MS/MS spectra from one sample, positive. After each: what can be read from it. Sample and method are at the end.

{"spectrum": 1, "precursorMz": 304.3012, "charge": "1+", "ms2": [[91.0549, 49, "C7H7+"], [107.0858, 1], [135.0807, 6], [163.0756, 8], [195.1022, 5], [212.2376, 28, "C14H30N+ (loss of C7H8)"], [223.0970, 1], [227.1278, 3], [227.1835, 3], [244.1384, 1], [255.1227, 4], [304.3003, 100, "precursor"]]}
ID: Ion formula C21H38N+; adduct and structure open. This scan alone may not settle the call. (p = 0.98). Observed at 5.0 min.

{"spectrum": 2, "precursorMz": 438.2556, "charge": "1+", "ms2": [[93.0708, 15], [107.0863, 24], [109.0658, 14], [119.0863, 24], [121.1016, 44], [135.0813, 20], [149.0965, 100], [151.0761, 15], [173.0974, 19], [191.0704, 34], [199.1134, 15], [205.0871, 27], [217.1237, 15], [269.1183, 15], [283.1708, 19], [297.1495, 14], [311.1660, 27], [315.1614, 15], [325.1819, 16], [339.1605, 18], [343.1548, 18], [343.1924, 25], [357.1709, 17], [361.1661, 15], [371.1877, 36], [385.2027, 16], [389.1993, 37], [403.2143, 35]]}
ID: Small ions: 135.0813 C9H11O+, 121.1016 C9H13+, 119.0863 C9H11+, 109.0658 C7H9O+, 107.0863 C8H11+, 93.0708 C7H9+. No confident formula. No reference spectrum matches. Observed at 5.0 min.

{"spectrum": 3, "precursorMz": 353.1153, "charge": "1+", "ms2": [[81.0706, 26, "C6H9+"], [93.0706, 31, "C7H9+"], [95.0862, 32, "C7H11+"], [103.0759, 100, "C5H11O2+"], [105.0704, 25, "C8H9+"], [107.0861, 34, "C8H11+"], [119.0857, 33, "C9H11+"], [133.1016, 26, "C10H13+"], [145.1016, 28, "C11H13+"], [159.0808, 25, "C11H11O+"], [159.1171, 35, "C12H15+"], [161.0972, 24, "C11H13O+"], [173.0965, 27, "C12H13O+"], [173.1332, 26, "C13H17+"], [177.0916, 26, "C11H13O2+"], [187.1123, 26, "C13H15O+"], [187.1487, 24, "C14H19+"], [191.1069, 25, "C12H15O2+"], [201.1280, 28, "C14H17O+"], [215.1438, 27, "C15H19O+"], [229.1238, 38, "C15H17O2+"], [233.1171, 31], [243.1388, 41, "C16H19O2+"], [261.1126, 27], [261.1487, 25, "C16H21O3+ (loss of CHO3P)"], [275.1641, 32], [303.1594, 35], [321.1708, 43]]}
ID: Best ion formula, uncertain: C17H22O6P+. Class: Organic phosphoric acids and derivatives. This scan alone may not settle the call. (p = 0.72). Observed at 5.1 min.
Possible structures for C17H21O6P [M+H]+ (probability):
- COCCOCCOP(=O)(Oc1ccccc1)Oc1ccccc1 (in silico): 0.12
- something else: 0.88

{"spectrum": 4, "precursorMz": 311.1874, "charge": "1+", "ms2": [[95.0863, 6, "C7H11+"], [101.0603, 6, "C5H9O2+"], [111.0448, 6, "C6H7O2+"], [119.0861, 5, "C9H11+"], [121.1017, 5, "C9H13+"], [129.0549, 8, "C6H9O3+"], [133.1017, 6, "C10H13+"], [145.1012, 7, "C11H13+"], [153.0551, 8, "C8H9O3+"], [159.1170, 6, "C12H15+"], [173.1328, 9, "C13H17+"], [177.0917, 6, "C11H13O2+"], [181.0496, 7, "C9H9O4+"], [187.1491, 6, "C14H19+"], [191.1072, 13, "C12H15O2+"], [201.1286, 7, "C14H17O+"], [209.1176, 100, "C12H17O3+"], [219.1013, 7], [233.1174, 5, "C14H17O3+ (loss of C3H10O2)"], [233.1539, 12, "C15H21O2+ (loss of C2H6O3)"], [237.1124, 90, "C13H17O4+ (loss of C4H10O)"], [251.0701, 11], [251.1264, 10], [255.1221, 13], [261.1485, 7, "C16H21O3+ (loss of CH6O2)"], [279.1241, 8], [279.1578, 9], [293.1761, 13, "C17H25O4+ (loss of H2O)"]]}
ID: Best ion formula, uncertain: C17H27O5+. (p = 0.65). Observed at 5.1 min.

{"spectrum": 5, "precursorMz": 391.2106, "charge": "1+", "ms2": [[93.0706, 11, "C7H9+"], [95.0862, 16, "C7H11+"], [107.0859, 17, "C8H11+"], [119.0860, 17, "C9H11+"], [121.1013, 16, "C9H13+"], [133.1013, 19, "C10H13+"], [135.0810, 14, "C9H11O+"], [145.1016, 12, "C11H13+"], [149.0237, 100, "C8H5O3+"], [157.1018, 12, "C12H13+"], [159.1173, 15, "C12H15+"], [161.0963, 20, "C11H13O+"], [163.1123, 11, "C11H15O+"], [173.0964, 13, "C12H13O+"], [187.1125, 14, "C13H15O+"], [201.1279, 14, "C14H17O+"], [229.1234, 16, "C15H17O2+"], [253.1232, 13], [281.1176, 12], [299.1286, 13], [299.1639, 12], [313.1800, 15, "C20H25O3+ (loss of C2H6O3)"], [331.1919, 13, "C20H27O4+ (loss of C2H4O2)"], [341.1759, 12, "C21H25O4+ (loss of CH6O2)"], [359.1491, 13], [359.1877, 21, "C21H27O5+ (loss of CH4O)"], [373.2003, 13], [391.2119, 34, "precursor"]]}
ID: Likely formula C22H30O6 ([M+H]+, ion C22H31O6+). This scan alone may not settle the call. (p = 0.84). Observed at 5.1 min.

{"spectrum": 6, "precursorMz": 331.1911, "charge": "1+", "ms2": [[95.0862, 18, "C7H11+"], [98.9848, 88], [105.0705, 24, "C8H9+"], [107.0863, 23, "C8H11+"], [119.0863, 18, "C9H11+"], [133.1017, 21, "C10H13+"], [159.1176, 17, "C12H15+"], [173.0961, 28, "C12H13O+"], [183.1175, 23, "C14H15+"], [197.1332, 19, "C15H17+"], [201.1284, 19, "C14H17O+"], [211.1122, 44, "C15H15O+"], [213.1278, 33, "C15H17O+"], [225.1283, 30, "C16H17O+"], [229.1232, 20, "C15H17O2+"], [239.1078, 22], [243.1388, 24, "C16H19O2+ (loss of C4H8O2)"], [253.1225, 22, "C17H17O2+ (loss of C3H10O2)"], [253.1603, 23, "C18H21O+ (loss of C2H6O3)"], [257.1176, 27, "C16H17O3+ (loss of C4H10O)"], [271.1339, 45, "C17H19O3+ (loss of C3H8O)"], [271.1668, 38], [285.1860, 39, "C19H25O2+ (loss of CH2O2)"], [299.1291, 39], [299.1649, 27, "C19H23O3+ (loss of CH4O)"], [313.1440, 23], [313.1807, 53, "C20H25O3+ (loss of H2O)"], [331.1911, 100, "precursor"]]}
ID: Ion formula C20H27O4+; adduct and structure open. (p = 1.00). Observed at 5.1 min.

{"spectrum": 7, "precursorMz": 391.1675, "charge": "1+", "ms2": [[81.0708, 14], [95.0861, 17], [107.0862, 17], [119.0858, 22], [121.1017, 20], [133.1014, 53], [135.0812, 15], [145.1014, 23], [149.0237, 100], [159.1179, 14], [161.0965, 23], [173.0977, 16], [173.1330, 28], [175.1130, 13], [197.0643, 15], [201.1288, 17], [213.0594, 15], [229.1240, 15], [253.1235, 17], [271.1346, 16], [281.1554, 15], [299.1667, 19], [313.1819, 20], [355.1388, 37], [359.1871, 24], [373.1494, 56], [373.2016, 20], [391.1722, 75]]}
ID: Small ions: 173.1330 C13H17+, 159.1179 C12H15+, 145.1014 C11H13+, 135.0812 C9H11O+, 133.1014 C10H13+, 121.1017 C9H13+, 119.0858 C9H11+, 107.0862 C8H11+, 95.0861 C7H11+, 81.0708 C6H9+. No confident formula. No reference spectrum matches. Observed at 5.2 min.

{"spectrum": 8, "precursorMz": 323.1482, "charge": "1+", "ms2": [[119.0860, 10, "C9H11+"], [133.1013, 10, "C10H13+"], [145.1013, 9, "C11H13+"], [149.0962, 8, "C10H13O+"], [157.1015, 8, "C12H13+"], [161.0964, 12, "C11H13O+"], [171.1171, 9, "C13H15+"], [175.0755, 8, "C11H11O2+"], [175.1116, 10, "C12H15O+"], [185.0960, 8, "C13H13O+"], [185.1325, 9, "C14H17+"], [189.0905, 14], [189.1283, 10, "C13H17O+"], [203.1065, 14], [203.1432, 8, "C14H19O+"], [217.1231, 14, "C14H17O2+"], [231.1031, 14, "C14H15O3+ (loss of CH9NaO3)"], [231.1382, 18, "C15H19O2+ (loss of H5NaO4)"], [245.1538, 16], [251.1251, 8], [259.1332, 15], [263.1271, 12, "C13H20NaO4+ (loss of C2H4O2)"], [263.1647, 10], [273.1486, 9], [291.1229, 16, "C14H20NaO5+ (loss of CH4O)"], [291.1591, 22], [305.1758, 11], [323.1468, 100, "precursor"]]}
ID: Best ion formula, uncertain: C15H24NaO6+. This scan alone may not settle the call. (p = 0.72). Observed at 5.2 min.

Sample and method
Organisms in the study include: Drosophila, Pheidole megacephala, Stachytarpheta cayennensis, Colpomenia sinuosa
Mass spectrometer: Q Exactive
Latitude and longitude as deposited: 21.63 N, 158.04 W
Extract: methanol (100%)
Material: seawater dissolved organic matter
Method: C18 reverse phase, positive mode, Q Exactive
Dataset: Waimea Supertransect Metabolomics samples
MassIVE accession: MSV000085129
